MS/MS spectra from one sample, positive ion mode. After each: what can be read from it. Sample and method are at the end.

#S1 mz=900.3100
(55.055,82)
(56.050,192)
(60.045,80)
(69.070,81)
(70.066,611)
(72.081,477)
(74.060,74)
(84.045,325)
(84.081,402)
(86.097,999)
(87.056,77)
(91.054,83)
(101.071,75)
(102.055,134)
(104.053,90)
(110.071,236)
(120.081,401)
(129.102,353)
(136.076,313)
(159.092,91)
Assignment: Low-mass fragments fit 159.092 C10H11N2+, 136.076 C8H10NO+, 129.102 C6H13N2O+, 120.081 C8H10N+, 110.071 C5H8N3+, 102.055 C4H8NO2+, 101.071 C4H9N2O+, 91.054 C7H7+, 87.056 C3H7N2O+, 86.097 C5H12N+, 84.081 C5H10N+, 84.045 C4H6NO+, 74.060 C3H8NO+, 72.081 C4H10N+, 70.066 C4H8N+, 69.070 C5H9+, 60.045 C2H6NO+, 56.050 C3H6N+, 55.055 C4H7+. Commonly read as 136.076 (tyrosine immonium), 120.081 (phenylalanine immonium), 110.071 (histidine immonium), though other structures fit. Observed at 325 s.

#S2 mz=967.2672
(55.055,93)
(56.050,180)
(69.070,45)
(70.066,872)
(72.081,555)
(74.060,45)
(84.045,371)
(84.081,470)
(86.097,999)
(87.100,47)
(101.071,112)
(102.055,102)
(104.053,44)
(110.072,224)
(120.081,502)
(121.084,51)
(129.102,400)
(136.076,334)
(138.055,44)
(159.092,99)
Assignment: Low-mass fragments fit 159.092 C10H11N2+, 136.076 C8H10NO+, 129.102 C6H13N2O+, 120.081 C8H10N+, 110.072 C5H8N3+, 102.055 C4H8NO2+, 101.071 C4H9N2O+, 86.097 C5H12N+, 84.081 C5H10N+, 84.045 C4H6NO+, 72.081 C4H10N+, 70.066 C4H8N+, 56.050 C3H6N+, 55.055 C4H7+. Commonly read as 136.076 (tyrosine immonium), 120.081 (phenylalanine immonium), 110.072 (histidine immonium), though other structures fit. Observed at 302 s.

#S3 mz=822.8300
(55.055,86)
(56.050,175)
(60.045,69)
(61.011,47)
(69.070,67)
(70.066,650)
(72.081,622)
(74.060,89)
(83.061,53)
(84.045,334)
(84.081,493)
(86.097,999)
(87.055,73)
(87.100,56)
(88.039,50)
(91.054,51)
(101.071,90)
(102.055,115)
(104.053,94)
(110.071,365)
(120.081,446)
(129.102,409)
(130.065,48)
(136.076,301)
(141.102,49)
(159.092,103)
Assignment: Low-mass fragments fit 159.092 C10H11N2+, 136.076 C8H10NO+, 129.102 C6H13N2O+, 120.081 C8H10N+, 110.071 C5H8N3+, 102.055 C4H8NO2+, 101.071 C4H9N2O+, 91.054 C7H7+, 88.039 C3H6NO2+, 87.055 C3H7N2O+, 86.097 C5H12N+, 84.081 C5H10N+, 84.045 C4H6NO+, 83.061 C4H7N2+, 74.060 C3H8NO+, 72.081 C4H10N+, 70.066 C4H8N+, 69.070 C5H9+, 60.045 C2H6NO+, 56.050 C3H6N+, 55.055 C4H7+. Commonly read as 136.076 (tyrosine immonium), 120.081 (phenylalanine immonium), 110.071 (histidine immonium), though other structures fit. Observed at 305 s.

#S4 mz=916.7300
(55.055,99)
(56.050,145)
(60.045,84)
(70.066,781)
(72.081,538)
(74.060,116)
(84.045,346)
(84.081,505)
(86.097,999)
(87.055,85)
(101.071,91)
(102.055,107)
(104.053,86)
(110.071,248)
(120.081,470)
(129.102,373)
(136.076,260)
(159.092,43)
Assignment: Low-mass fragments fit 136.076 C8H10NO+, 129.102 C6H13N2O+, 120.081 C8H10N+, 110.071 C5H8N3+, 102.055 C4H8NO2+, 101.071 C4H9N2O+, 87.055 C3H7N2O+, 86.097 C5H12N+, 84.081 C5H10N+, 84.045 C4H6NO+, 74.060 C3H8NO+, 72.081 C4H10N+, 70.066 C4H8N+, 60.045 C2H6NO+, 56.050 C3H6N+, 55.055 C4H7+. Commonly read as 136.076 (tyrosine immonium), 120.081 (phenylalanine immonium), 110.071 (histidine immonium), though other structures fit. Observed at 300 s.

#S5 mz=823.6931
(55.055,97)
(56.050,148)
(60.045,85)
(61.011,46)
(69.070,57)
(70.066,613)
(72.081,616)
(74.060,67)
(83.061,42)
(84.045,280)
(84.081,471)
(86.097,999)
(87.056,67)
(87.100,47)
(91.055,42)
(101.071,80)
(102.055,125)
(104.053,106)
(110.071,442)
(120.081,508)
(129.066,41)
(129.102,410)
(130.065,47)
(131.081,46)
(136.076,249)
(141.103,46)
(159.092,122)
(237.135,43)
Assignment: Low-mass fragments fit 159.092 C10H11N2+, 136.076 C8H10NO+, 129.102 C6H13N2O+, 120.081 C8H10N+, 110.071 C5H8N3+, 102.055 C4H8NO2+, 101.071 C4H9N2O+, 87.056 C3H7N2O+, 86.097 C5H12N+, 84.081 C5H10N+, 84.045 C4H6NO+, 74.060 C3H8NO+, 72.081 C4H10N+, 70.066 C4H8N+, 69.070 C5H9+, 60.045 C2H6NO+, 56.050 C3H6N+, 55.055 C4H7+. Commonly read as 136.076 (tyrosine immonium), 120.081 (phenylalanine immonium), 110.071 (histidine immonium), though other structures fit. Observed at 295 s.

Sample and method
Species: Mus musculus
Instrument: Q Exactive
Extract: methanol-water (1:1)
Method: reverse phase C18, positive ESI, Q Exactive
Material: ileum
Project: ABX 3D Mouse Plates 1-16
